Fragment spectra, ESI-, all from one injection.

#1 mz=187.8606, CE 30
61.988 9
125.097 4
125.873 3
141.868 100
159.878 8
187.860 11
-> Reads as inorganic or metal-containing ion. RT = 0.4 min

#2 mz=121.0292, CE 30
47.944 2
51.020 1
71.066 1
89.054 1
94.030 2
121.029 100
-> Best ion formula, uncertain: C7H5O2-. RT = 0.4 min

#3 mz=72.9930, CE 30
44.998 17 CHO2- loss of CO
60.993 4
67.022 4
72.993 100 precursor
-> Ion C2HO3-, likely [M-H]- of C2H2O3; structure open. RT = 0.4 min.
Ranked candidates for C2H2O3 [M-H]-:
glyoxylate, O=CC(=O)O 41%
dioxetan-3-one, O=C1COO1 4%
not listed 55%

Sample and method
Sample origin: Mus musculus
Instrument: Thermo Orbitrap Exploris 120
Extract: 80% methanol-water
Dose: 12 mg/kg
Time: 8 weeks
Strain: C57BL/6J
Material: ileal contents
Treatment: sodium fluoride (gavage)
Data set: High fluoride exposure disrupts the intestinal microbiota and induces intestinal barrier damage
